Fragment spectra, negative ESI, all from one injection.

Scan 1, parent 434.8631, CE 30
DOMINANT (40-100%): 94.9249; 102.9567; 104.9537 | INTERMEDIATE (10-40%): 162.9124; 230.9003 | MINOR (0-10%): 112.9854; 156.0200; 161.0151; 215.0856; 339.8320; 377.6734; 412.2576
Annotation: Reads as inorganic or metal-containing ion. Observed at 977 s.

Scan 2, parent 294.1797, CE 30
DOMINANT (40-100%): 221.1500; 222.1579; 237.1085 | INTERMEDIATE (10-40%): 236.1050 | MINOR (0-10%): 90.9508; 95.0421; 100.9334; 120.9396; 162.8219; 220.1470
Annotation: The ion is C17H25O4-. The selected precursor is its M+1 isotope peak. Observed at 970 s.

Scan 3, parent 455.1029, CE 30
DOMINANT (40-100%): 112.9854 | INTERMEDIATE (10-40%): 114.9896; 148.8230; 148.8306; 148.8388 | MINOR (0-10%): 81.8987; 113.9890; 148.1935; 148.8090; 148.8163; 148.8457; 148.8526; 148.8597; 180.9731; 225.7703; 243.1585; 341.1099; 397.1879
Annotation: Likely magnesium adduct ion: MgC16H24O12Na-. Observed at 1012 s.

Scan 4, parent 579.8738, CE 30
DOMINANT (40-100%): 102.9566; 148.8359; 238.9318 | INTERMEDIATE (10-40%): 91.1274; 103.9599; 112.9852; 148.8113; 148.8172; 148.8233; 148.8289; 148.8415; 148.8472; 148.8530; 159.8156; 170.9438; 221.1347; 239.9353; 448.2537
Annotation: Reads as inorganic or metal-containing ion. Observed at 976 s.

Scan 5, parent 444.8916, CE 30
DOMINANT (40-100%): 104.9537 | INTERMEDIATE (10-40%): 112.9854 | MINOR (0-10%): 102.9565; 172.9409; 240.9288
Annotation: Reads as inorganic or metal-containing ion. Observed at 952 s.

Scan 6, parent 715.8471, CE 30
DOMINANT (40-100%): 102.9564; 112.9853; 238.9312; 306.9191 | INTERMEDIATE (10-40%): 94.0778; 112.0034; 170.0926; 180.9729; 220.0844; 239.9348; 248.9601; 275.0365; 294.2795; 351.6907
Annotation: No confident match or formula. Observed at 1018 s.

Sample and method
Species: Helicoverpa armigera
Mass spectrometer: Thermo Fusion Tribrid Orbitrap
Time: early response (0.5-6 h)
Method: negative mode
Material: whole larvae
Treatment: artificial diet (control)
Medium: artificial diet
Run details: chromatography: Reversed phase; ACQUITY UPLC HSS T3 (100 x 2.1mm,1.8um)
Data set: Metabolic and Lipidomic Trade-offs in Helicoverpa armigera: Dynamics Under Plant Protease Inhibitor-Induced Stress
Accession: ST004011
